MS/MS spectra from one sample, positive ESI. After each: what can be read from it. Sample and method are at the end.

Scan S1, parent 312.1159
strong (>30%): 221.1089 [C15H13N2+ (C2H5NOS lost)] 312.1164 [C17H18N3OS+ (precursor)]
medium (5-30%): 86.0601 [C4H8NO+] 178.0669 193.0639 210.0398 227.0665 259.0749 264.1499 [C17H18N3+ (OS lost)] 277.0859 295.1008 295.2254
weak (<5%): 57.0771 59.0646 149.0186 165.0455 175.1086 183.0279 194.0848 195.0869 198.0385 [C12H8NS+] 203.0808 203.1049 205.1030 208.0244 209.0313 210.1187 212.0310 212.0433 231.0806 247.1146 252.1325 253.0780 [C15H13N2S+ (C2H5NO lost)] 269.0594 294.1079 [C17H16N3S+ (H2O lost)] 294.2114
Annotation?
[M+H]+ of C17H17N3OS, probably 6-piperazin-1-ylbenzo[b][1,4]benzothiazepine 11-oxide, O=S1c2ccccc2N=C(N2CCNCC2)c2ccccc21. Class: Benzothiazepines. This scan alone may not settle the call. Confidence 0.71. RT 32 s.
Ranked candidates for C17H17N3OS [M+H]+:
0.71 6-piperazin-1-ylbenzo[b][1,4]benzothiazepine 11-oxide, O=S1c2ccccc2N=C(N2CCNCC2)c2ccccc21
0.29 none of these

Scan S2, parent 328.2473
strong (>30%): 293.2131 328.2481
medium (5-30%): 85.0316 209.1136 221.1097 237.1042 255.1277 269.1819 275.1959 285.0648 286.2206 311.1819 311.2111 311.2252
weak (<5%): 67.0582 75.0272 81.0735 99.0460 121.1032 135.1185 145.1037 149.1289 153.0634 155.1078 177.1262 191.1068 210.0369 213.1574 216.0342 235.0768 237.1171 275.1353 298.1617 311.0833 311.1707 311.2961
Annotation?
Composition C18H34NO4+; not identified further. RT 32 s.

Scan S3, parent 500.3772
strong (>30%): 483.3535 [C24H51O9+ (NH3 lost)] 500.3776 [C24H54NO9+ (precursor)]
medium (5-30%): 59.0503 [C3H7O+] 117.0918 [C6H13O2+] 125.1059 175.1323 [C9H19O3+] 233.1747 [C12H25O4+] 376.2615 447.3459
weak (<5%): 79.0536 99.0802 105.0700 [C8H9+] 114.0970 115.0767 119.0845 121.0656 133.0956 217.1521 249.1819 249.1952 251.1836 267.2039 277.2255 281.2536 291.2102 291.2270 315.2307 317.2385 387.1716 387.1840 405.3164 411.3123 [C24H43O5+ (H11NO4 lost)] 429.3212 [C24H45O6+ (H9NO3 lost)] 429.3403 465.3456 465.3712
What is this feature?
[M+NH4]+ of C24H50O9; a weak lead is PPG (8), CC(O)COC(C)COC(C)COC(C)COC(C)COC(C)COC(C)COC(C)CO or something close to it. Class: Organooxygen compounds. Confidence 0.62. RT 35 s.
Ranked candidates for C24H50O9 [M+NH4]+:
0.27 PPG (8), CC(O)COC(C)COC(C)COC(C)COC(C)COC(C)COC(C)COC(C)CO
0.73 none of these

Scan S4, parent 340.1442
strong (>30%): 221.1084 [C15H13N2+] 253.0802 [C15H13N2S+ (C4H9NO lost)] 340.1481 [C19H22N3OS+ (precursor)]
medium (5-30%): 210.0376 [C13H8NS+] 247.1244 [C17H15N2+ (C2H7NOS lost)] 279.0952 [C17H15N2S+ (C2H7NO lost)]
weak (<5%): 114.0917 139.0565 178.0633 183.0271 209.0135 209.0298 219.0939 231.0869 261.1152 287.1018 305.1137 323.1332
What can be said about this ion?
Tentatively Quetiapine Hydroxy Impurity, OCCN1CCN(C2=Nc3ccccc3Sc3ccccc32)CC1 (C19H21N3OS, [M+H]+). Class: Benzothiazepines. Confidence 0.69. RT 39 s.
Ranked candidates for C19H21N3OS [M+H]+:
0.69 Quetiapine Hydroxy Impurity, OCCN1CCN(C2=Nc3ccccc3Sc3ccccc32)CC1
0.03 [CH2-][S+]1C2=C(C=C=C2)C(N2CCN(CCO)CC2)=Nc2ccccc21 (in silico)
0.28 none of these

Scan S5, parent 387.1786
strong (>30%): 105.0707 [C8H9+] 387.1790 [C22H27O6+ (precursor)]
medium (5-30%): 77.0404 121.0663 256.0772 267.1239 [C14H19O5+]
weak (<5%): 59.0637 69.0348 79.0558 83.0488 91.0566 93.0689 103.0548 119.0491 [C8H7O+] 129.0538 147.0650 159.1145 179.0757 212.0295 213.0359 221.1135 222.1071 248.1199 250.1191 253.0778 254.0861 255.0651 255.0786 263.0928 281.1026 [C14H17O6+] 282.0873 331.1248 369.1666
Which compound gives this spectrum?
Tentatively Cc1ccc(C2OC3COC(c4ccc(C)cc4)OC3C(C(O)CO)O2)cc1 (C22H26O6, [M+H]+). Confidence 0.61. RT 39 s.
Ranked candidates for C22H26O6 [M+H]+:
0.61 Cc1ccc(C2OC3COC(c4ccc(C)cc4)OC3C(C(O)CO)O2)cc1
0.03 Cc1ccccc1C1OC2COC(c3ccccc3C)OC2C(C(O)CO)O1
0.36 none of these

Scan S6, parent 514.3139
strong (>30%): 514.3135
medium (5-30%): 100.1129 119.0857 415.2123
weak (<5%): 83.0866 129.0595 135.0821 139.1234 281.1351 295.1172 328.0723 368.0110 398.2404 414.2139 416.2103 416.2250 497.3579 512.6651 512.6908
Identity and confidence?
Fragments with one fitting formula: 139.1234 C8H15N2+, 119.0857 C9H11+, 100.1129 C6H14N+, 83.0866 C6H11+. RT 40 s.

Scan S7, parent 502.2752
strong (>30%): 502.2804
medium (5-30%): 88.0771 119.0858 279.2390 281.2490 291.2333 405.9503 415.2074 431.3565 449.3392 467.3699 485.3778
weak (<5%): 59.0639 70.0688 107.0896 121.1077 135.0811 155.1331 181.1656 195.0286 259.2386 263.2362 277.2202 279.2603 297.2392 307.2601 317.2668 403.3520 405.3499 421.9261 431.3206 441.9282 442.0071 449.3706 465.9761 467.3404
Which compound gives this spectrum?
Fragments with one fitting formula: 135.0811 C9H11O+, 119.0858 C9H11+. RT 46 s.

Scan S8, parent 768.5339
strong (>30%): 376.2591 [C21H34N3O3+] 393.2849
medium (5-30%): 751.5101 [C42H67N6O6+ (NH3 lost)] 768.5342 [C42H70N7O6+ (precursor)]
What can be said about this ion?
Ion formula probably C42H70N7O6+. This ion alone may not settle the call. Confidence 0.72. RT 46 s.

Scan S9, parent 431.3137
strong (>30%): 431.3146 [C27H43O4+ (precursor)]
medium (5-30%): 195.0376 237.0860 367.2984 [C26H39O+ (CH2O2 + H2O lost)] 395.2939 [C27H39O2+ (2 H2O lost)] 413.3063 [C27H41O3+ (H2O lost)]
weak (<5%): 59.0626 95.0886 97.0656 [C6H9O+] 116.9685 135.1201 145.1005 [C11H13+] 149.0931 157.1053 161.0954 175.1102 177.1291 199.1488 [C15H19+] 215.1437 [C15H19O+] 217.1542 237.1602 239.1455 251.1776 269.1899 [C19H25O+] 271.2072 [C19H27O+] 293.1861 297.2144 297.2270 311.1995 317.2473 [C21H33O2+] 335.2507 359.2802 368.3168 377.2806 377.2932 378.3126
Best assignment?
Composition C27H43O4+; not identified further. This scan alone may not settle the call. Confidence 0.97. RT 50 s.

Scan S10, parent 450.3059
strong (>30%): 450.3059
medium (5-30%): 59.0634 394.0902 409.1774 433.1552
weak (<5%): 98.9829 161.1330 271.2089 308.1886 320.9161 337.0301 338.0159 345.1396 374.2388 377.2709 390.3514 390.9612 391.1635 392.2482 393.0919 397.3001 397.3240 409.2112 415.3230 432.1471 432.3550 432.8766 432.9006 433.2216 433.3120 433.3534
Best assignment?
Ion formula probably C23H40N5O4+. This ion alone may not settle the call. RT 51 s.

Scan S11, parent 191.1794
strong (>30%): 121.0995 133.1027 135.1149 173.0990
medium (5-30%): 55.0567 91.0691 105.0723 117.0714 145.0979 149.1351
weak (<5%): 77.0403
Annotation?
Composition C14H23+; not identified further. This scan alone may not settle the call. Much of the strong signal is not assigned to this ion. RT 52 s.

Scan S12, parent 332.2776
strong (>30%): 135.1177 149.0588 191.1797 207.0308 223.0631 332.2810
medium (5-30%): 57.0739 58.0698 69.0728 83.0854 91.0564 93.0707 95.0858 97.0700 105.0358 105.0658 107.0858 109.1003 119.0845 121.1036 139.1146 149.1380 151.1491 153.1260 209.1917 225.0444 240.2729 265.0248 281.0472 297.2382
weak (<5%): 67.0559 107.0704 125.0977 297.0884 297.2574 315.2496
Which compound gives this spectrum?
Likely siloxane background ion. This scan alone may not settle the call. Confidence 0.93. RT 52 s.

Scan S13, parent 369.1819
strong (>30%): 313.1199 [C17H17N2O4+ (C4H8 lost)] 369.1822 [C21H25N2O4+ (precursor)]
medium (5-30%): 83.0500 [C5H7O+] 105.0817 257.0539
weak (<5%): 55.0543 59.0641 147.1125 175.0085 175.0183 227.0437 334.2231
Best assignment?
Ion formula probably C21H25N2O4+. Confidence 0.73. RT 52 s.

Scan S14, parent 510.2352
strong (>30%): 395.1011 [C15H25O8P2+] 451.1628 [C19H33O8P2+ (C3H9N lost)] 493.2102 [C22H39O8P2+ (NH3 lost)]
medium (5-30%): 175.0132 331.1294 377.0897 387.1918 433.1538 [C19H31O7P2+ (C3H11NO lost)] 510.2365 [C22H42NO8P2+ (precursor)]
weak (<5%): 147.0205 165.0271 181.0317 184.0722 227.0399 231.0824 275.0686 321.0346 339.0363 369.1742 390.9556 390.9768 475.3882
Annotation?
Ion C22H42NO8P2+, likely [M+NH4]+ of C22H38O8P2; structure open. Confidence 0.82. RT 53 s.

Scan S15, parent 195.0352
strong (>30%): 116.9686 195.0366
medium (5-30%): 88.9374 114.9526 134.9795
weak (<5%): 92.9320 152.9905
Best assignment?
Likely inorganic or metal-containing ion. Confidence 0.80. RT 54 s.

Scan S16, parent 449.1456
strong (>30%): 337.0219 [C11H15O8P2+] 393.0858 [C15H23O8P2+ (C4H8 lost)] 449.1489 [C19H31O8P2+ (precursor)]
medium (5-30%): 163.0165 [C5H8O4P+] 260.9936 [C5H11O8P2+] 413.3408
weak (<5%): 83.0537 147.1127 151.0136 175.0173 195.0348 230.9868 331.0415 337.1489 403.3517 431.3512
Which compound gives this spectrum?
Ion formula probably C19H31O8P2+. This scan alone may not settle the call. Confidence 0.62. RT 55 s.
Ranked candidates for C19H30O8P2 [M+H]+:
0.28 CC(C)(C)c1ccc(OP2(=O)OCC3(COP(=O)(O)OC3)CO2)c(C(C)(C)C)c1
0.72 none of these

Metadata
Sample origin: Homo sapiens
This injection: method: positive mode QTOF; material: fasted plasma; clinical group: bipolar disorder (type I)
Project: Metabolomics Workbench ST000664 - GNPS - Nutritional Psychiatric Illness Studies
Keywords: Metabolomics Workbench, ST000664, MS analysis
